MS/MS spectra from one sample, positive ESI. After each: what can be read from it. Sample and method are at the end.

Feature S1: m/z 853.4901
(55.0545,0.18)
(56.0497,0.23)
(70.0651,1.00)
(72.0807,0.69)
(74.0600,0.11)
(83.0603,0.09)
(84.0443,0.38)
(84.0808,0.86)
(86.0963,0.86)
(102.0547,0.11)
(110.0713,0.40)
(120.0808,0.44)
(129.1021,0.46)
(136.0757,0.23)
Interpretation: Low-mass fragments fit 136.0757 C8H10NO+, 110.0713 C5H8N3+, 102.0547 C4H8NO2+, 86.0963 C5H12N+, 84.0808 C5H10N+, 84.0443 C4H6NO+, 83.0603 C4H7N2+, 74.0600 C3H8NO+, 72.0807 C4H10N+, 70.0651 C4H8N+, 56.0497 C3H6N+, 55.0545 C4H7+. No formula scored well. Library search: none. Retention time: 292 s.

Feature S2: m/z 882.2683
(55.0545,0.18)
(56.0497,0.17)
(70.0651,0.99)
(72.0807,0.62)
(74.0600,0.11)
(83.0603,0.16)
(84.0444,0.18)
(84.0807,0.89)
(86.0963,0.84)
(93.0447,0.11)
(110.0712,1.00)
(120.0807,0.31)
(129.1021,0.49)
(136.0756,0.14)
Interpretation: Low-mass fragments fit 136.0756 C8H10NO+, 110.0712 C5H8N3+, 93.0447 C5H5N2+, 86.0963 C5H12N+, 84.0807 C5H10N+, 84.0444 C4H6NO+, 83.0603 C4H7N2+, 74.0600 C3H8NO+, 72.0807 C4H10N+, 70.0651 C4H8N+, 56.0497 C3H6N+, 55.0545 C4H7+. No formula scored well. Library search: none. Retention time: 292 s.

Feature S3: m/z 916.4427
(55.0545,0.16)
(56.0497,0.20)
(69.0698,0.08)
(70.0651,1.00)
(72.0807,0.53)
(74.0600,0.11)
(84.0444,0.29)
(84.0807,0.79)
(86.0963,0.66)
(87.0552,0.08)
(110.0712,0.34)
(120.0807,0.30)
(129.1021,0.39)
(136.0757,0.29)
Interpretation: Low-mass fragments fit 136.0757 C8H10NO+, 110.0712 C5H8N3+, 87.0552 C3H7N2O+, 86.0963 C5H12N+, 84.0807 C5H10N+, 84.0444 C4H6NO+, 74.0600 C3H8NO+, 72.0807 C4H10N+, 70.0651 C4H8N+, 69.0698 C5H9+, 56.0497 C3H6N+, 55.0545 C4H7+. No formula scored well. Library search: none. Retention time: 294 s.

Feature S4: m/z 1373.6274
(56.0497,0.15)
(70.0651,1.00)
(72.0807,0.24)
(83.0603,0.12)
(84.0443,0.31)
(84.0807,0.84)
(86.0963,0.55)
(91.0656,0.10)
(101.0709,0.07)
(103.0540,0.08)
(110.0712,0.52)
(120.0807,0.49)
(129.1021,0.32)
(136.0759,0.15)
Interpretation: Low-mass fragments fit 136.0759 C8H10NO+, 110.0712 C5H8N3+, 103.0540 C8H7+, 101.0709 C4H9N2O+, 86.0963 C5H12N+, 84.0807 C5H10N+, 84.0443 C4H6NO+, 83.0603 C4H7N2+, 72.0807 C4H10N+, 70.0651 C4H8N+, 56.0497 C3H6N+. No formula scored well. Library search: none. Retention time: 293 s.

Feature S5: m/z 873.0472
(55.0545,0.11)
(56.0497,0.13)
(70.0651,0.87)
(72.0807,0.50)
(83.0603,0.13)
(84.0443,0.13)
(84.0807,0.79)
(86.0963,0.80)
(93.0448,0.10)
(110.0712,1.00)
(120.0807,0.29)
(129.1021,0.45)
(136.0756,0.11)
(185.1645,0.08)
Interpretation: Low-mass fragments fit 136.0756 C8H10NO+, 110.0712 C5H8N3+, 93.0448 C5H5N2+, 86.0963 C5H12N+, 84.0807 C5H10N+, 84.0443 C4H6NO+, 83.0603 C4H7N2+, 72.0807 C4H10N+, 70.0651 C4H8N+, 56.0497 C3H6N+, 55.0545 C4H7+. No formula scored well. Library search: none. Retention time: 291 s.

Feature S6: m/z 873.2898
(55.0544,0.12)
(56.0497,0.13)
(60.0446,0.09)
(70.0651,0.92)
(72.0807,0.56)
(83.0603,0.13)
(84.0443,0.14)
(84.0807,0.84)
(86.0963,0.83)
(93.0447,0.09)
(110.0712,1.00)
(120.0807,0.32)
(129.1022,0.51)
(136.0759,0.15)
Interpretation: Low-mass fragments fit 136.0759 C8H10NO+, 110.0712 C5H8N3+, 93.0447 C5H5N2+, 86.0963 C5H12N+, 84.0807 C5H10N+, 84.0443 C4H6NO+, 83.0603 C4H7N2+, 72.0807 C4H10N+, 70.0651 C4H8N+, 60.0446 C2H6NO+, 56.0497 C3H6N+, 55.0544 C4H7+. No formula scored well. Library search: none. Retention time: 291 s.

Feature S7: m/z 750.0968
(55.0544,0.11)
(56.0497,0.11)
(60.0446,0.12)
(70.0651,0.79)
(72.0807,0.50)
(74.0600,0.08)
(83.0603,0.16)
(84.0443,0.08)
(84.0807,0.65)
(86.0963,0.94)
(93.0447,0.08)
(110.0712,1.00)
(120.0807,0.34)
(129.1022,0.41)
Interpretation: Low-mass fragments fit 110.0712 C5H8N3+, 93.0447 C5H5N2+, 86.0963 C5H12N+, 84.0807 C5H10N+, 84.0443 C4H6NO+, 83.0603 C4H7N2+, 74.0600 C3H8NO+, 72.0807 C4H10N+, 70.0651 C4H8N+, 60.0446 C2H6NO+, 56.0497 C3H6N+, 55.0544 C4H7+. No formula scored well. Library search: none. Retention time: 292 s.

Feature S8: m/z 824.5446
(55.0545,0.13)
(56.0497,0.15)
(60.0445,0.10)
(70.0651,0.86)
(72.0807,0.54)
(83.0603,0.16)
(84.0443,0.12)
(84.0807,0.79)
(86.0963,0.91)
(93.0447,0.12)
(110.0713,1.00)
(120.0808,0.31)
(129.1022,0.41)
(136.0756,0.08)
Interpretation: Low-mass fragments fit 136.0756 C8H10NO+, 110.0713 C5H8N3+, 93.0447 C5H5N2+, 86.0963 C5H12N+, 84.0807 C5H10N+, 84.0443 C4H6NO+, 83.0603 C4H7N2+, 72.0807 C4H10N+, 70.0651 C4H8N+, 60.0445 C2H6NO+, 56.0497 C3H6N+, 55.0545 C4H7+. No formula scored well. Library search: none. Retention time: 291 s.

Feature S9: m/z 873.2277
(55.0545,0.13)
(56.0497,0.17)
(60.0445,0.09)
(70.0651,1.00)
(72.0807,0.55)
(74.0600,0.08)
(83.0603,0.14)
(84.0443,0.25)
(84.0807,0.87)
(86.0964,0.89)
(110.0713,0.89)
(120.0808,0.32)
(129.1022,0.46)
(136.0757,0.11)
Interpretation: Low-mass fragments fit 136.0757 C8H10NO+, 110.0713 C5H8N3+, 86.0964 C5H12N+, 84.0807 C5H10N+, 84.0443 C4H6NO+, 83.0603 C4H7N2+, 74.0600 C3H8NO+, 72.0807 C4H10N+, 70.0651 C4H8N+, 60.0445 C2H6NO+, 56.0497 C3H6N+, 55.0545 C4H7+. No formula scored well. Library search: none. Retention time: 293 s.

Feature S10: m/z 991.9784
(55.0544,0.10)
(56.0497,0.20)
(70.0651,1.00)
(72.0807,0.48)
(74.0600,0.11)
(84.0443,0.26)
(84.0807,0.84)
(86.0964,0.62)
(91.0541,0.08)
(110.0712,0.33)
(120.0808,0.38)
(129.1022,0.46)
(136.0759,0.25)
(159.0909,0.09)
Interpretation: Low-mass fragments fit 159.0909 C10H11N2+, 136.0759 C8H10NO+, 110.0712 C5H8N3+, 91.0541 C7H7+, 86.0964 C5H12N+, 84.0807 C5H10N+, 84.0443 C4H6NO+, 74.0600 C3H8NO+, 72.0807 C4H10N+, 70.0651 C4H8N+, 56.0497 C3H6N+, 55.0544 C4H7+. No formula scored well. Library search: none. Retention time: 294 s.

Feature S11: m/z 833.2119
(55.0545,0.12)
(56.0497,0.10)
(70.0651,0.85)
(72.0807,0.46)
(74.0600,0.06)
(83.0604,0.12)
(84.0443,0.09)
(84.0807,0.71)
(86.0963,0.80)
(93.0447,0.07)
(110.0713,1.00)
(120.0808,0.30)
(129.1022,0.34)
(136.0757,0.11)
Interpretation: Low-mass fragments fit 136.0757 C8H10NO+, 110.0713 C5H8N3+, 93.0447 C5H5N2+, 86.0963 C5H12N+, 84.0807 C5H10N+, 84.0443 C4H6NO+, 83.0604 C4H7N2+, 74.0600 C3H8NO+, 72.0807 C4H10N+, 70.0651 C4H8N+, 56.0497 C3H6N+, 55.0545 C4H7+. No formula scored well. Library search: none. Retention time: 293 s.

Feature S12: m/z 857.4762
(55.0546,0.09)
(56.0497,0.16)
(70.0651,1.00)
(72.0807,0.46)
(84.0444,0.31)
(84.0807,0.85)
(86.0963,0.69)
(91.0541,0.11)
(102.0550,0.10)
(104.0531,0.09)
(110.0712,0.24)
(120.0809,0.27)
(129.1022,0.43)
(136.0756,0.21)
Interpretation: Ion formula probably C42H65N8O11+. This ion alone may not settle the call. Retention time: 291 s.
Peak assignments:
55.0546 C4H7+
56.0497 C3H6N+
70.0651 C4H8N+
72.0807 C4H10N+
84.0444 C4H6NO+
84.0807 C5H10N+
86.0963 C5H12N+
91.0541 C7H7+
102.0550 C4H8NO2+
110.0712 C5H8N3+
136.0756 C8H10NO+

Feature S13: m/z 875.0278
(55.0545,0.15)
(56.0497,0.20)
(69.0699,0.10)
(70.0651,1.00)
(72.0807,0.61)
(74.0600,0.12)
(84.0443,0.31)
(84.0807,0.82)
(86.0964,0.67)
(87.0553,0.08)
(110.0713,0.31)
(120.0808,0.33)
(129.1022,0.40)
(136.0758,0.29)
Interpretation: Low-mass fragments fit 136.0758 C8H10NO+, 110.0713 C5H8N3+, 87.0553 C3H7N2O+, 86.0964 C5H12N+, 84.0807 C5H10N+, 84.0443 C4H6NO+, 74.0600 C3H8NO+, 72.0807 C4H10N+, 70.0651 C4H8N+, 69.0699 C5H9+, 56.0497 C3H6N+, 55.0545 C4H7+. No formula scored well. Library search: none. Retention time: 294 s.

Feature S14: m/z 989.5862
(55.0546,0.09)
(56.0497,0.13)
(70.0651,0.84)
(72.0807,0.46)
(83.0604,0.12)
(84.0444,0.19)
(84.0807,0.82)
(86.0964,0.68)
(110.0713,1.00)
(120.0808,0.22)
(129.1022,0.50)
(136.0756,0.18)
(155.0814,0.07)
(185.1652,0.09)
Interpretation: Ion formula probably C56H77N8O8+. This ion alone may not settle the call. Retention time: 291 s.
Peak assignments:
55.0546 C4H7+
56.0497 C3H6N+
70.0651 C4H8N+
72.0807 C4H10N+
83.0604 C4H7N2+
84.0444 C4H6NO+
84.0807 C5H10N+
86.0964 C5H12N+
110.0713 C5H8N3+
136.0756 C8H10NO+
155.0814 C7H11N2O2+
185.1652 C10H21N2O+

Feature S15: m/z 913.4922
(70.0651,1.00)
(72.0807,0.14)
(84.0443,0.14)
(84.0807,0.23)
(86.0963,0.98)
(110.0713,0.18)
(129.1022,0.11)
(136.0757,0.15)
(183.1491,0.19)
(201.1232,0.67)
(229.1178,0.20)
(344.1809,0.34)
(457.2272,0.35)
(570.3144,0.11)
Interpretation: Ion C41H69N8O15+, likely [M+H]+ of C41H68N8O15; structure open. Retention time: 293 s.
Peak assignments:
70.0651 C4H8N+
72.0807 C4H10N+
84.0443 C4H6NO+
84.0807 C5H10N+
86.0963 C5H12N+
110.0713 C5H8N3+
136.0757 C8H10NO+
183.1491 C10H19N2O+
201.1232 C9H17N2O3+
229.1178 C10H17N2O4+
344.1809 C15H26N3O6+

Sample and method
Sample origin: Mus musculus
Acquired on: Q Exactive
Material: feces
Extract: 70% methanol
Genotype: Baat knockout
Data set: BAAT knockout mouse metabolome
